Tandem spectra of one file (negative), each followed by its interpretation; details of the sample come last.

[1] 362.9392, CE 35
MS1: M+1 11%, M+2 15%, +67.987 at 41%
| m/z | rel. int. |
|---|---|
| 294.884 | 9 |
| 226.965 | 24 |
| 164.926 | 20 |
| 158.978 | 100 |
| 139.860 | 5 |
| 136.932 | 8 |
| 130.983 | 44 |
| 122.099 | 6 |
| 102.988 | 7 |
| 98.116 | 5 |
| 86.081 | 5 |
Reads as inorganic or metal-containing ion. RT = 636 s

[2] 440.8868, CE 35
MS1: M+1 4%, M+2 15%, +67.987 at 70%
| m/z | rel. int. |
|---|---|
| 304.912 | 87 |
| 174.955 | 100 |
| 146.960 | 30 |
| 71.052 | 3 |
Reads as inorganic or metal-containing ion. This scan alone may not settle the call. RT = 642 s

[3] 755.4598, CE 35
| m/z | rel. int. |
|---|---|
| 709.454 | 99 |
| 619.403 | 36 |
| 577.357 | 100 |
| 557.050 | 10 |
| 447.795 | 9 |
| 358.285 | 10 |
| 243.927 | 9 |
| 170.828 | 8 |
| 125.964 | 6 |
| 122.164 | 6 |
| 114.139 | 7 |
Ranked ion formulas (unconfirmed): C37H73O11P2- (71% of fragment height). Neutral losses: CH2O2 to 709.454. The spectrum may be mixed. RT = 640 s

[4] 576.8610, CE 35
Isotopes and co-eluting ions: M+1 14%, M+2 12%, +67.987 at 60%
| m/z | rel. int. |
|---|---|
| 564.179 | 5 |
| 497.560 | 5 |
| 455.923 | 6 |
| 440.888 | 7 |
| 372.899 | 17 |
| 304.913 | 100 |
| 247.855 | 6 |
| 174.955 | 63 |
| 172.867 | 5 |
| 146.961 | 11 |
Reads as inorganic or metal-containing ion. RT = 633 s

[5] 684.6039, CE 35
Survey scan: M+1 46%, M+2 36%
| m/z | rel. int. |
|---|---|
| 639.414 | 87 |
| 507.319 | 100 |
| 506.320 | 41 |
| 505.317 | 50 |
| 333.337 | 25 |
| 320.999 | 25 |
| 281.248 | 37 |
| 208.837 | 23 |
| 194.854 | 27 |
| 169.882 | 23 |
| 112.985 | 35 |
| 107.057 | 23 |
Best ion formula, uncertain: C42H83ClNO3-. This ion alone may not settle the call. Much of the strong signal is not assigned to this ion. RT = 635 s

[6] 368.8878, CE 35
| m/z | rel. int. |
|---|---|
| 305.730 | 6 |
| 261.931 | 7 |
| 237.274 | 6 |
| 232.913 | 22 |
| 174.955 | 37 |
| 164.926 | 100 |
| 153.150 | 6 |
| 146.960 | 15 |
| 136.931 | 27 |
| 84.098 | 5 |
Reads as inorganic or metal-containing ion. The spectrum may be mixed. RT = 634 s

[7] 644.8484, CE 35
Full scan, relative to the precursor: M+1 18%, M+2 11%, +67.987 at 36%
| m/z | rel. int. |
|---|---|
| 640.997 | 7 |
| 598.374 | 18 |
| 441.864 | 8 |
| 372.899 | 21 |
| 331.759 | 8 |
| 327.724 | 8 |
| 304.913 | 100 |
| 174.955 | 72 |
Reads as inorganic or metal-containing ion. RT = 641 s

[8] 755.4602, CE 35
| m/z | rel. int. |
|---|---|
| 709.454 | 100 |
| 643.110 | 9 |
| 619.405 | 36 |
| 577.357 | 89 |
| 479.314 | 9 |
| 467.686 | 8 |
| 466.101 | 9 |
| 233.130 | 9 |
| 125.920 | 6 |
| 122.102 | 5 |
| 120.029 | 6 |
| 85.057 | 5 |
Ranked ion formulas (unconfirmed): C46H63N2O7- (68% of fragment height). Neutral losses: CH2O2 to 709.454. The spectrum may be mixed. RT = 636 s

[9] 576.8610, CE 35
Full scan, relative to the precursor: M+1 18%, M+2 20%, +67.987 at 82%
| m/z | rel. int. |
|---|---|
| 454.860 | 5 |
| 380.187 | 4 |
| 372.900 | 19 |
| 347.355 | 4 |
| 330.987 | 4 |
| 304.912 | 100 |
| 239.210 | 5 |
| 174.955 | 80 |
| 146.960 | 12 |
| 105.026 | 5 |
Reads as inorganic or metal-containing ion. RT = 644 s

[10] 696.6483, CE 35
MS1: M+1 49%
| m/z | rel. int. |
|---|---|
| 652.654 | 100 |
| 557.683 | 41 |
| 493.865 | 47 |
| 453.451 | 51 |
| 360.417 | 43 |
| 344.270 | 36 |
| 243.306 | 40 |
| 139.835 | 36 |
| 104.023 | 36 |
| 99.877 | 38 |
Best ion formula, uncertain: C43H86NO5-. This scan alone may not settle the call. Much of the strong signal is not assigned to this ion. RT = 642 s

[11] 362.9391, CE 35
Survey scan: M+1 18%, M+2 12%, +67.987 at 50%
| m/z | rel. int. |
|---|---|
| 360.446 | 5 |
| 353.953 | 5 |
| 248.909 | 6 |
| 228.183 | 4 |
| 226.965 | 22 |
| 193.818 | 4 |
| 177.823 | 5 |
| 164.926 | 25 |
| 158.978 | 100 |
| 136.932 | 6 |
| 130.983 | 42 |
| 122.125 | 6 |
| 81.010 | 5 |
Reads as inorganic or metal-containing ion. RT = 641 s

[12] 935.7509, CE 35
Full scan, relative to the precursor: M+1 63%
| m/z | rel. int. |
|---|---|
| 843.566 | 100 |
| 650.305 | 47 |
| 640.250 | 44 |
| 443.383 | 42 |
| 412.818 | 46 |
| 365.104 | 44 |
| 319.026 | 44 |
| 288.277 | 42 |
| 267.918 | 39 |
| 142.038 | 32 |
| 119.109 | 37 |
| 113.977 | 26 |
Best ion formula, uncertain: C56H103O10-. This ion alone may not settle the call. Much of the strong signal is not assigned to this ion. RT = 639 s

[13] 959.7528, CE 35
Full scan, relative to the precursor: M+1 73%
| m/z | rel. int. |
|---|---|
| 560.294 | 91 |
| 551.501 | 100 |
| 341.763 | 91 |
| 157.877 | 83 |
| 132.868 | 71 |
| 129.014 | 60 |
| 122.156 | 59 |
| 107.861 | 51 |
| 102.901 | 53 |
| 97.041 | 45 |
Best ion formula, uncertain: C56H102F3O8-. This ion alone may not settle the call. Much of the strong signal is not assigned to this ion. RT = 637 s

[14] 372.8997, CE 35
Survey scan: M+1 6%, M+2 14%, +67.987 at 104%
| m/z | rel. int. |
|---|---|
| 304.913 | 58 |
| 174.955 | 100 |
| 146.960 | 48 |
Reads as inorganic or metal-containing ion. RT = 635 s

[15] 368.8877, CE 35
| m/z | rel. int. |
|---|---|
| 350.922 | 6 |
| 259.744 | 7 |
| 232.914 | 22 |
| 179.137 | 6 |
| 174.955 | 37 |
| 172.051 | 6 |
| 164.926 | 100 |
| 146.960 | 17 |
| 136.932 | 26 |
Reads as inorganic or metal-containing ion. The spectrum may be mixed. RT = 643 s

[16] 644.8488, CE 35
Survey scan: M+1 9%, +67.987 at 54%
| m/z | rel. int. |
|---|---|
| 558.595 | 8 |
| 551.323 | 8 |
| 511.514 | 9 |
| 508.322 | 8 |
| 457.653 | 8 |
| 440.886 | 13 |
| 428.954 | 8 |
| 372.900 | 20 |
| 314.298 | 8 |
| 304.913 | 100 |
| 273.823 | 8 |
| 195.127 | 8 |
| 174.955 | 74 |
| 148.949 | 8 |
Reads as inorganic or metal-containing ion. RT = 636 s

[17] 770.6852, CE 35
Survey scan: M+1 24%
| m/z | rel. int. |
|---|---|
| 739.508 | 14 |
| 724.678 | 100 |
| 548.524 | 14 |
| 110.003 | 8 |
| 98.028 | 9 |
Best ion formula, uncertain: C46H92NO7-. RT = 639 s.
Assigned peaks: m/z 724.678 C45H90NO5- (loss of CH2O2)

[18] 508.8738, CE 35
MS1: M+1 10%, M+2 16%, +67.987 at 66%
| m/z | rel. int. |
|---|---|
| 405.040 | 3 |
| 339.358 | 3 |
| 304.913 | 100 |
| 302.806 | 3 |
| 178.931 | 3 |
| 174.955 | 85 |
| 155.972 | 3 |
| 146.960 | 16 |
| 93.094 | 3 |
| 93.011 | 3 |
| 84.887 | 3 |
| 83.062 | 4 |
Reads as inorganic or metal-containing ion. RT = 637 s

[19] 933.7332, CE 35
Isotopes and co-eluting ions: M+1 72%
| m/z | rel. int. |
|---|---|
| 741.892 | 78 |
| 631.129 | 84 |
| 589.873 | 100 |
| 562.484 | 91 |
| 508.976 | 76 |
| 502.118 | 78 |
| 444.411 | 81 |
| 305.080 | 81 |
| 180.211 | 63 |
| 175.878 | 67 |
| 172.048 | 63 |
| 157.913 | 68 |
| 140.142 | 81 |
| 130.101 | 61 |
Best ion formula, uncertain: C56H101O10-. This scan alone may not settle the call. Much of the strong signal is not assigned to this ion. RT = 636 s

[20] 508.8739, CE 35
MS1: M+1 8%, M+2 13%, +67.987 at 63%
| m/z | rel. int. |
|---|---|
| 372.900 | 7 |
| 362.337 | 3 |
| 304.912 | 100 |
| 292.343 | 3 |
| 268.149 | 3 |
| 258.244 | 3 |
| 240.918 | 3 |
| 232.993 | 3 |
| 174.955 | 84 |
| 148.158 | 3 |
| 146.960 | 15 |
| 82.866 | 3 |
Reads as inorganic or metal-containing ion. RT = 633 s

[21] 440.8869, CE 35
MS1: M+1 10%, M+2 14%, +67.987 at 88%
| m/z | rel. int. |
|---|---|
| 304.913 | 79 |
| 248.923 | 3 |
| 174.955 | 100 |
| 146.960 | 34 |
Reads as inorganic or metal-containing ion. This scan alone may not settle the call. RT = 635 s

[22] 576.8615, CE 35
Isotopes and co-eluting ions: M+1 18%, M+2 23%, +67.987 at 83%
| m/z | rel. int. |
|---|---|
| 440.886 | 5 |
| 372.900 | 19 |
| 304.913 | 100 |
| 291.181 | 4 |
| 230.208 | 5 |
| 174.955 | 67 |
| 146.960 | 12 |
Reads as inorganic or metal-containing ion. RT = 640 s

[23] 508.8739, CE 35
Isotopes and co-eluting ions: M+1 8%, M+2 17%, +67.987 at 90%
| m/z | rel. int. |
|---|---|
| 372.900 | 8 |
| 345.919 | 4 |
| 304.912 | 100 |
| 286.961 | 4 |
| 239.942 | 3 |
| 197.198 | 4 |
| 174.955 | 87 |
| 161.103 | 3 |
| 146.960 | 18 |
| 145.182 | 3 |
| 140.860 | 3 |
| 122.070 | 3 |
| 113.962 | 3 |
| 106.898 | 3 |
Reads as inorganic or metal-containing ion. RT = 643 s

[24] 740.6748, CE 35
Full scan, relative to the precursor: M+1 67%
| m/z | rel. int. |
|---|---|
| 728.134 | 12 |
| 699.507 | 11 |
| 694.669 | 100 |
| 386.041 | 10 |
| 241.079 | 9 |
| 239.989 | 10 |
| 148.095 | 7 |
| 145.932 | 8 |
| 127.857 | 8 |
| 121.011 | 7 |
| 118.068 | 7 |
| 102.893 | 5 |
Best ion formula, uncertain: C45H90NO6-. RT = 638 s.
Assigned peaks: m/z 694.669 C44H88NO4- (loss of CH2O2)

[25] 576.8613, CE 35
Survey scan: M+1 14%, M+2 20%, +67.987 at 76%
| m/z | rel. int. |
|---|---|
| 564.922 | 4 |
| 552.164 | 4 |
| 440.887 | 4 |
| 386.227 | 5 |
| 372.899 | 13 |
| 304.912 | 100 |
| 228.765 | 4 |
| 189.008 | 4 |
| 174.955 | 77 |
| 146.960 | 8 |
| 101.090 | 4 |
Reads as inorganic or metal-containing ion. RT = 637 s

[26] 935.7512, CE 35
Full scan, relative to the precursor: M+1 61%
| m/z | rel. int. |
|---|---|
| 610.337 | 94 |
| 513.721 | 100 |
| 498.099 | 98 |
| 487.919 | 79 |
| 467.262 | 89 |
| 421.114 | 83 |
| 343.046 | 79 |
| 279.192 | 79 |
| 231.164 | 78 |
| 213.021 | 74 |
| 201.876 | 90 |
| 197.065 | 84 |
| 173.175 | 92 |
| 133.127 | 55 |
Best ion formula, uncertain: C56H103O10-. This ion alone may not settle the call. Much of the strong signal is not assigned to this ion. RT = 642 s

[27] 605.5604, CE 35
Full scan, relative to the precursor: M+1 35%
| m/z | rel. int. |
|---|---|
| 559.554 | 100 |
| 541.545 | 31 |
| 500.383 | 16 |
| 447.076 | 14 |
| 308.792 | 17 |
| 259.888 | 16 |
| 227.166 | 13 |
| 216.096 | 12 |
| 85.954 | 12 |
Reads as inorganic or metal-containing ion. RT = 635 s

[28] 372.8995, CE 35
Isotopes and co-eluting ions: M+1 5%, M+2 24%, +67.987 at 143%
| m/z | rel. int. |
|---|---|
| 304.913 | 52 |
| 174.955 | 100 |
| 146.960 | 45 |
Reads as inorganic or metal-containing ion. RT = 639 s

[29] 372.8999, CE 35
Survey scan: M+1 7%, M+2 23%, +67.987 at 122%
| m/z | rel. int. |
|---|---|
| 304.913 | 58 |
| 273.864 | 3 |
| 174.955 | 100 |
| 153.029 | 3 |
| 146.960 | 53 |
Reads as inorganic or metal-containing ion. RT = 642 s

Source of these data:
Acquired on: Obitrap ID-X Tribrid
Method: HILIC, negative ESI, metabolomics
Run type: pooled QC
Sample: material: Bone
Title: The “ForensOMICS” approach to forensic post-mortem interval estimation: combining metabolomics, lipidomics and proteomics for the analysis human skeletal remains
